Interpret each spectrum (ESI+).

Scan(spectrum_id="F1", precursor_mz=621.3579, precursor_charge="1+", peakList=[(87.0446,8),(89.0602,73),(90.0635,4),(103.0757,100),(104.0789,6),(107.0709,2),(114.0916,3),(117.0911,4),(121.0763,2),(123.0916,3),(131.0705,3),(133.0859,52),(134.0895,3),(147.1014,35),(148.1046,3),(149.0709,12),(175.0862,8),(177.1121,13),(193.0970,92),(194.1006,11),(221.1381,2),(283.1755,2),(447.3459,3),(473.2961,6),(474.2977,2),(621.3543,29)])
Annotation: Small ions: 89.0602 C4H9O2+, 87.0446 C4H7O2+. Possible markers: 89.0602 (polyethylene glycol unit). It comes off at 3.1 min.

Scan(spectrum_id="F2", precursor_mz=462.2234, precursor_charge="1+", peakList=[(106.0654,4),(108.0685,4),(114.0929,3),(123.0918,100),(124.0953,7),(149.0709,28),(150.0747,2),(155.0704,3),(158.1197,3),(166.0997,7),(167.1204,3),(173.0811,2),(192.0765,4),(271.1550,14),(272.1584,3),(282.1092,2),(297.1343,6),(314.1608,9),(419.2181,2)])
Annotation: Ranked ion formulas (unconfirmed): C23H32N3O7+ 0.14. It comes off at 3.1 min.

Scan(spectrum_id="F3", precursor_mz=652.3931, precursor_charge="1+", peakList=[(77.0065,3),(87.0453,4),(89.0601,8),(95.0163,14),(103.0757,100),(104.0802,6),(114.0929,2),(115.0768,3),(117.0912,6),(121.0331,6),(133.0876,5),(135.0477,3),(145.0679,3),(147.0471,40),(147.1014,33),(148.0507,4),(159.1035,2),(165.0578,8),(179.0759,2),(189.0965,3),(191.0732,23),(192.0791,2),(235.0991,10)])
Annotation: Ion formula probably C28H62NO13S+. It comes off at 3.1 min.
Annotated peaks: 191.0732: C8H15O3S+; 165.0578: C6H13O3S+; 147.1014: C7H15O3+; 147.0471: C6H11O2S+; 133.0876: C6H13O3+; 121.0331: C4H9O2S+; 117.0912: C6H13O2+; 103.0757: C5H11O2+; 95.0163: C2H7O2S+; 89.0601: C4H9O2+; 87.0453: C4H7O2+

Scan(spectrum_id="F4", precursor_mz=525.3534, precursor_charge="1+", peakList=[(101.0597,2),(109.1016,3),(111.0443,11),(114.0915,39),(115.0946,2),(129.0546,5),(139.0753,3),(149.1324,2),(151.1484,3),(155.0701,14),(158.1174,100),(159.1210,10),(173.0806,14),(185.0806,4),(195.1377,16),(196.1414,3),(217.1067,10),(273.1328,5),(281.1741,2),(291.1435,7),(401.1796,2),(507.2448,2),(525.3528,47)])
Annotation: Ranked ion formulas (unconfirmed): C28H49N2O7+ 0.20. It comes off at 3.1 min.

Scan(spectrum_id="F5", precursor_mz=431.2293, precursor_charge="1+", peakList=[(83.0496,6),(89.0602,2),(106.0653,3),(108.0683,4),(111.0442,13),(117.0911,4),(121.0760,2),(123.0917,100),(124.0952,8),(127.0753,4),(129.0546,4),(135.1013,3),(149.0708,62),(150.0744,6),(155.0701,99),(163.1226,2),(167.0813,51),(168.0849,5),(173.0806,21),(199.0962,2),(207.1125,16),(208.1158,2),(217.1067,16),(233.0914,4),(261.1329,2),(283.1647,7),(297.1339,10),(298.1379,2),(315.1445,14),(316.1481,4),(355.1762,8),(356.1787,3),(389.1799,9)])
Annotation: Ranked ion formulas (unconfirmed): C22H31N4O5+ 0.13. It comes off at 3.1 min.

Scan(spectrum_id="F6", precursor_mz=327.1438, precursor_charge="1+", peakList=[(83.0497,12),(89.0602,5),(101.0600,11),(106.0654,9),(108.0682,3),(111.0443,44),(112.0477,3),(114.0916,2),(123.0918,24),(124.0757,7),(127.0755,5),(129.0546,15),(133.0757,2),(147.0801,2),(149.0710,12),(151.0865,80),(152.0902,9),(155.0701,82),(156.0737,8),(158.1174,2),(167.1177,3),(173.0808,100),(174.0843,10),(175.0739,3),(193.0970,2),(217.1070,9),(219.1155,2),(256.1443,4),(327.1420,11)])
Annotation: Ion formula probably C14H24NaO7+. This ion alone may not settle the call. It comes off at 3.2 min.
Annotated peaks: 327.1420: C14H24NaO7+ (precursor); 129.0546: C6H9O3+; 127.0755: C7H11O2+; 111.0443: C6H7O2+; 101.0600: C5H9O2+; 89.0602: C4H9O2+; 83.0497: C5H7O+

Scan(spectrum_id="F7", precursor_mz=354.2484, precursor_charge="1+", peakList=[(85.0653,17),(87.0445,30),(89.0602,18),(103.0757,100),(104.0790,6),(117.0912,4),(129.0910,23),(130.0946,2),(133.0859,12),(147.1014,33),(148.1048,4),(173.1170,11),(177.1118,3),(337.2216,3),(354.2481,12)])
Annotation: C16H36NO7+; most likely C16H32O7 as [M+NH4]+. No structure assigned. Likely class: Organooxygen compounds. It comes off at 3.2 min.
Annotated peaks: 354.2481: C16H36NO7+ (precursor); 173.1170: C9H17O3+; 147.1014: C7H15O3+; 133.0859: C6H13O3+; 129.0910: C7H13O2+; 103.0757: C5H11O2+; 89.0602: C4H9O2+; 87.0445: C4H7O2+; 85.0653: C5H9O+

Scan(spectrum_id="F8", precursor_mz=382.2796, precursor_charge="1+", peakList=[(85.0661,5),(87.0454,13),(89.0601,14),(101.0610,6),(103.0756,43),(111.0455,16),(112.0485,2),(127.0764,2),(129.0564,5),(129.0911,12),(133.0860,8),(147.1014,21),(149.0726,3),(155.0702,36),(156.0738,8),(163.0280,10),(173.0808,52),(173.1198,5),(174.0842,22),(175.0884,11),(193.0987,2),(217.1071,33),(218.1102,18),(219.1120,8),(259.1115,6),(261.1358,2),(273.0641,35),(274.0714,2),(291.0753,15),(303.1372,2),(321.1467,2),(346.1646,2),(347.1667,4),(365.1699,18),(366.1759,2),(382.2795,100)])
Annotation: Small ions: 111.0455 C6H7O2+, 101.0610 C5H9O2+, 89.0601 C4H9O2+, 87.0454 C4H7O2+, 85.0661 C5H9O+. Possible markers: 89.0601 (polyethylene glycol unit). Ranked ion formulas (unconfirmed): C18H40NO7+ 0.20. It comes off at 3.2 min.

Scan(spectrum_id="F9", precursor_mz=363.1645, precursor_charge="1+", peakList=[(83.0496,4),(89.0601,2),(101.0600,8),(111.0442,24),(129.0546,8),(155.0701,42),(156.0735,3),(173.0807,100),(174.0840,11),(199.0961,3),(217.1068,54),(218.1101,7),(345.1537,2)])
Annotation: [M+H]+ of C16H26O9; best candidate, uncertain: O=C(O)CCCCC(=O)OCCOCCOC(=O)CCCCC(=O)O. It comes off at 3.2 min.
Ranked candidates for C16H26O9 [M+H]+: O=C(O)CCCCC(=O)OCCOCCOC(=O)CCCCC(=O)O 0.57; not listed 0.43
Annotated peaks: 217.1068: C10H17O5+; 129.0546: C6H9O3+; 111.0442: C6H7O2+; 101.0600: C5H9O2+; 83.0496: C5H7O+

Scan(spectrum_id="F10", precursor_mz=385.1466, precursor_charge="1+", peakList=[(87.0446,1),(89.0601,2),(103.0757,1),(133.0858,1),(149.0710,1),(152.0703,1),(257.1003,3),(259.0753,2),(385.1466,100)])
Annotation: [M+Na]+ of C16H26O9; best candidate, uncertain: O=C(O)CCCCC(=O)OCCOCCOC(=O)CCCCC(=O)O. Likely class: Carboxylic acids and derivatives. This ion alone may not settle the call. It comes off at 3.2 min.
Annotated peaks: 385.1466: C16H26NaO9+ (precursor); 133.0858: C6H13O3+; 103.0757: C5H11O2+; 89.0601: C4H9O2+; 87.0446: C4H7O2+

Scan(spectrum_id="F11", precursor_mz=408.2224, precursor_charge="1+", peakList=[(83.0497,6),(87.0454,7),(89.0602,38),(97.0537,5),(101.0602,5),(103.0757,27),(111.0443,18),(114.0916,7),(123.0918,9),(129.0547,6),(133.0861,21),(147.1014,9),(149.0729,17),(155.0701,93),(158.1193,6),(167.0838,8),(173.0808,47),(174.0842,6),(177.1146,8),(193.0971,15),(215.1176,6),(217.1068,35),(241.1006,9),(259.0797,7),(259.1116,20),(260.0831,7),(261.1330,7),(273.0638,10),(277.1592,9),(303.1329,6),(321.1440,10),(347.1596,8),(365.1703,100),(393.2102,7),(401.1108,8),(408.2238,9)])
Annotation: Small ions: 158.1193 C8H16NO2+, 89.0602 C4H9O2+, 87.0454 C4H7O2+. Possible markers: 89.0602 (polyethylene glycol unit). It comes off at 3.2 min.

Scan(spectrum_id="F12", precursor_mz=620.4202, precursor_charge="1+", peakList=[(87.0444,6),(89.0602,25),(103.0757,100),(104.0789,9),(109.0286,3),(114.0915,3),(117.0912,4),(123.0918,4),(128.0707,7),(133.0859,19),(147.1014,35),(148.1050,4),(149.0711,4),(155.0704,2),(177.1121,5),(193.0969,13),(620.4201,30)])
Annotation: C28H62NO13+; most likely C28H58O13 as [M+NH4]+. No structure assigned. Likely class: Organooxygen compounds. It comes off at 3.2 min.
Ranked candidates for C28H58O13 [M+NH4]+: COCCOCCOCCOCCOCCOCCOCCOCCOCCOCCOCCOCCOC(C)C 0.30; CCCOCCOCCOCCOCCOCCOCCOCCOCCOCCOCCOCCOCCOC 0.13; CCOCCOCCOCCOCCOCCOCCOCCOCCOCCOCCOCCOCCOCC 0.05; not listed 0.52
Annotated peaks: 620.4201: C28H62NO13+ (precursor); 177.1121: C8H17O4+; 147.1014: C7H15O3+; 133.0859: C6H13O3+; 117.0912: C6H13O2+; 103.0757: C5H11O2+; 89.0602: C4H9O2+; 87.0444: C4H7O2+

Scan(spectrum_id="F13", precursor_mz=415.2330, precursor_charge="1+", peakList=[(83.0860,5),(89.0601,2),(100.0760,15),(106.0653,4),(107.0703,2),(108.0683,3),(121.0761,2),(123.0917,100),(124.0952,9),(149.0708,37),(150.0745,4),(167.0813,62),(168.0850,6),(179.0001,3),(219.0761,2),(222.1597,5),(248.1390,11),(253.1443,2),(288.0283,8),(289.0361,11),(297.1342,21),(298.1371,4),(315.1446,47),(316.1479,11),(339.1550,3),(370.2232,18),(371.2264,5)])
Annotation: Ion formula probably C22H31N4O4+. It comes off at 3.2 min.
Annotated peaks: 315.1446: C16H19N4O3+; 297.1342: C16H17N4O2+; 248.1390: C13H18N3O2+; 222.1597: C12H20N3O+; 167.0813: C8H11N2O2+; 149.0708: C8H9N2O+; 123.0917: C7H11N2+; 100.0760: C5H10NO+; 83.0860: C6H11+

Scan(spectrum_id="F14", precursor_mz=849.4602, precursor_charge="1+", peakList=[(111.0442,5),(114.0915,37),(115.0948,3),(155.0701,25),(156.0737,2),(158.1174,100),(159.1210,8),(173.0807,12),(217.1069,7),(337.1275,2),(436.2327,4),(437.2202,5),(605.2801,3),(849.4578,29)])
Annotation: Ion formula probably C38H73O20+. This ion alone may not settle the call. Some main peaks are unassigned, so the spectrum may be mixed. It comes off at 3.2 min.

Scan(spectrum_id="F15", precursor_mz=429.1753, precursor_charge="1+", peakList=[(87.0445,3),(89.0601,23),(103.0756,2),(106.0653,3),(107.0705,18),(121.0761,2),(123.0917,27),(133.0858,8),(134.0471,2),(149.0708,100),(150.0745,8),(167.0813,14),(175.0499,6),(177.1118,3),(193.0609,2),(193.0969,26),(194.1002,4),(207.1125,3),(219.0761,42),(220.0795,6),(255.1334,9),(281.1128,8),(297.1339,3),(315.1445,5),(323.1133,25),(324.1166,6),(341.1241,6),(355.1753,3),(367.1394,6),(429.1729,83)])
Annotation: Small ions: 107.0705 C4H11O3+, 89.0601 C4H9O2+. Possible markers: 89.0601 (polyethylene glycol unit). It comes off at 3.2 min.

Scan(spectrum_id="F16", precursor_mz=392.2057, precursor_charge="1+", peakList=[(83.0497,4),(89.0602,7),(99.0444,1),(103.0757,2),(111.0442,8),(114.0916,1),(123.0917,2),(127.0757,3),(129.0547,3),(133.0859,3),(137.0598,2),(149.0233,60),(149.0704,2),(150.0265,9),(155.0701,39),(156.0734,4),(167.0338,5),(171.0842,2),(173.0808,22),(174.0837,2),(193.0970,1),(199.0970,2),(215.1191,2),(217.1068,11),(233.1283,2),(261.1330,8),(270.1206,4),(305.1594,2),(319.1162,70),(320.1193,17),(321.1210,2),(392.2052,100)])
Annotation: Ion formula probably C20H27N5NaO2+. This ion alone may not settle the call. It comes off at 3.2 min.
Annotated peaks: 392.2052: C20H27N5NaO2+ (precursor); 319.1162: C16H16N4NaO2+ (loss of C4H11N); 270.1206: C13H17N3NaO2+; 217.1068: C9H14N4NaO+; 167.0338: C7H4N4Na+; 111.0442: C6H7O2+; 83.0497: C5H7O+

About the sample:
Sample origin: Homo sapiens
Acquired on: Q Exactive
Study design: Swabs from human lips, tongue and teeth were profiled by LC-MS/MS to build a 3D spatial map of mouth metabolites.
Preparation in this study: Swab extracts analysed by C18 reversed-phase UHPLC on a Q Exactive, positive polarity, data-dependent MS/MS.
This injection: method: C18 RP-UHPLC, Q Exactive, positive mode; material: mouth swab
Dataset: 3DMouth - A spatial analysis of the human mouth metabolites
